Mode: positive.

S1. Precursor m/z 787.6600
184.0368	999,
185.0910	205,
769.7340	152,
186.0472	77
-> A weak lead: SM 40:2;O2, C45H89N2O6P, [M+H]+. What was isolated is the M+2 isotope of that ion. Confidence 0.51. Observed at 1330 s.

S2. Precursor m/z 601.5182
601.5193	999 [C39H69O4+ precursor],
95.0853	221 [C7H11+],
109.1011	151 [C8H13+],
545.4935	133 [C36H65O3+ (C3H4O lost)],
263.2370	122 [C18H31O+],
121.1012	113 [C9H13+],
135.1169	106 [C10H15+],
123.1168	92 [C9H15+],
265.2526	83 [C18H33O+],
527.4829	74 [C36H63O2+ (C3H6O2 lost)],
149.1325	71 [C11H17+],
97.1010	70 [C7H13+],
137.1325	56 [C10H17+],
107.0854	49 [C8H11+],
93.0696	49 [C7H9+],
247.2424	43 [C18H31+],
163.1482	40 [C12H19+],
111.1168	39 [C8H15+],
245.2263	38 [C18H29+],
175.1482	36 [C13H19+],
133.1013	35 [C10H13+],
151.1482	34 [C11H19+],
161.1325	33 [C12H17+],
147.1170	28 [C11H15+],
165.1636	23 [C12H21+],
119.0854	22 [C9H11+],
339.2885	20 [C21H39O3+],
509.4724	19 [C36H61O+ (C3H8O3 lost)]
-> Best ion formula, uncertain: C39H69O4+. Confidence 0.85. Observed at 1342 s.

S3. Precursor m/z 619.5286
601.5195	999 [C39H69O4+ (H2O lost)],
527.4878	344,
545.4950	269 [C36H65O3+ (C3H6O2 lost)],
509.5573	54,
337.2769	50,
339.2976	46,
583.5860	45
-> Best ion formula, uncertain: C39H71O5+. Observed at 1346 s.

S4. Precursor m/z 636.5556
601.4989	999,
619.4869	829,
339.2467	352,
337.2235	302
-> Best ion formula, uncertain: C39H74NO5+. Some main peaks are unassigned, so the spectrum may be mixed. Observed at 1350 s.

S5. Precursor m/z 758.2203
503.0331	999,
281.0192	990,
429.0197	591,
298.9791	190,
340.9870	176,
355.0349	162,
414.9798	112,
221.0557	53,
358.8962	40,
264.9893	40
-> Reads as siloxane background ion. This scan alone may not settle the call. Confidence 0.93. Observed at 1353 s.

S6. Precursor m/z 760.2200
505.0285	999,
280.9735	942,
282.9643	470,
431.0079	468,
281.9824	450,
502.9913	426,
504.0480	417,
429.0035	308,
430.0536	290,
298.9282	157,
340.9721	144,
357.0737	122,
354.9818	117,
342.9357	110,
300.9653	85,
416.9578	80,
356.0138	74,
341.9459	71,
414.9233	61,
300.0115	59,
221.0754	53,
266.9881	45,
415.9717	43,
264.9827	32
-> Reads as siloxane background ion. This scan alone may not settle the call. Confidence 0.93. Observed at 1354 s.

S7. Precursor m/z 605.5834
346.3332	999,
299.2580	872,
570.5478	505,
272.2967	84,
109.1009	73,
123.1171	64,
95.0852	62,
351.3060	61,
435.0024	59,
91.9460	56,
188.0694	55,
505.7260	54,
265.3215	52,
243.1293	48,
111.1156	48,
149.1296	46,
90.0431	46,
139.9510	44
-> Precursor loses H2O + NH3 to 570.5478. Small ions: 123.1171 C9H15+, 109.1009 C8H13+, 95.0852 C7H11+. No formula scored well. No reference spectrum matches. Observed at 1357 s.

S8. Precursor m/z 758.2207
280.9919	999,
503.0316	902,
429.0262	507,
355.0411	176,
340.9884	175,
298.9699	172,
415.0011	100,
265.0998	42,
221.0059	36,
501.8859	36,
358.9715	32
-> Reads as siloxane background ion. This scan alone may not settle the call. Confidence 0.93. Observed at 1364 s.

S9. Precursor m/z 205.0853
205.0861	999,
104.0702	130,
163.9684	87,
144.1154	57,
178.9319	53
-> Best ion formula, uncertain: C12H13O3+. This scan alone may not settle the call. Observed at 1373 s.

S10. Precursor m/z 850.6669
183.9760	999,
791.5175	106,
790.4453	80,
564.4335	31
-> Probably PC 42:3, C50H94NO8P, as [M+H-H2O]+. Confidence 0.72. Observed at 1380 s.

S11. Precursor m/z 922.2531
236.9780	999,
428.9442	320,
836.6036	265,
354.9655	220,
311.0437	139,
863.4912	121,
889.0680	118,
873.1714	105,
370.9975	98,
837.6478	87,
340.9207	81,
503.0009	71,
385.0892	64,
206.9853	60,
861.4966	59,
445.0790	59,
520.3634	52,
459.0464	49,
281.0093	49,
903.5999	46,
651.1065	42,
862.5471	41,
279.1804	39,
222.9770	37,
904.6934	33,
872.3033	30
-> Reads as siloxane background ion. This scan alone may not settle the call. Confidence 0.93. Observed at 1382 s.

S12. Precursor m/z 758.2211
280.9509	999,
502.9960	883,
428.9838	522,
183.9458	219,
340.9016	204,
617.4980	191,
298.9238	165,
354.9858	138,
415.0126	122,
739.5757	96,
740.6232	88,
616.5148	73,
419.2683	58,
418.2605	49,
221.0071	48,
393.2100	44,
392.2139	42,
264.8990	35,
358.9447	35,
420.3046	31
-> Reads as siloxane background ion. This scan alone may not settle the call. Confidence 0.93. Observed at 1385 s.

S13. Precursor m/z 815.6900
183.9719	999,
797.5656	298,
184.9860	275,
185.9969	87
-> Best ion formula, uncertain: C47H94N2O6P+. What was isolated is the M+2 isotope of that ion. Observed at 1387 s.

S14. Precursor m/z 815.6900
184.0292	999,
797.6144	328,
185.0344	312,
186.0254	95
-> A weak lead: SM 42:2;O2, C47H93N2O6P, [M+H]+. What was isolated is the M+2 isotope of that ion. Confidence 0.53. Observed at 1397 s.

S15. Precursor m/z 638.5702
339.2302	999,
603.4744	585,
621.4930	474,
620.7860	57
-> Best ion formula, uncertain: C39H76NO5+. This scan alone may not settle the call. Some main peaks are unassigned, so the spectrum may be mixed. Observed at 1397 s.

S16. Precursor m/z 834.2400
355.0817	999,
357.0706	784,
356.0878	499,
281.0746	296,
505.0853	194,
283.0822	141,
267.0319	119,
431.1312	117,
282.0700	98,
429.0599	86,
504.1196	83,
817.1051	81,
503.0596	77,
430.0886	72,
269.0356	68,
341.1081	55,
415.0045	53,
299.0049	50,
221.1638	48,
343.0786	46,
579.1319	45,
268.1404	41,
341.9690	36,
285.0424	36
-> Reads as siloxane background ion. This scan alone may not settle the call. Confidence 0.91. Observed at 1403 s.

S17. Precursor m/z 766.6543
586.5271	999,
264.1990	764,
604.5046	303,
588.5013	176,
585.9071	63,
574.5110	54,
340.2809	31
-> Ion formula C46H88NO7+; adduct and structure open. This scan alone may not settle the call. Observed at 1409 s.

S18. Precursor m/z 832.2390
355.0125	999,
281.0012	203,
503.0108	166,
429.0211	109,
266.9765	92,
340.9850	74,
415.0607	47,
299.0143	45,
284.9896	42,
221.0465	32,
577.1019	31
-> Reads as siloxane background ion. This scan alone may not settle the call. Confidence 0.93. Observed at 1411 s.

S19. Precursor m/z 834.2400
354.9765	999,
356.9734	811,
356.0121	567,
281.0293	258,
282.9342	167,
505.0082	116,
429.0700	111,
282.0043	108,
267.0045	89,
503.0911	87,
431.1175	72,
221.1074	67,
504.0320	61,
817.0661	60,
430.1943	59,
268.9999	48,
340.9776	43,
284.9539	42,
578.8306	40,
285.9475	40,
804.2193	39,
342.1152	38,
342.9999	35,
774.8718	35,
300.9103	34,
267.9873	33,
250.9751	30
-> Reads as siloxane background ion. This scan alone may not settle the call. Confidence 0.93. Observed at 1411 s.

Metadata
Mass spectrometer: LTQ Velos ETD
Run type: pooled QC
Method: LC-MS/MS lipidomics, positive mode
Project: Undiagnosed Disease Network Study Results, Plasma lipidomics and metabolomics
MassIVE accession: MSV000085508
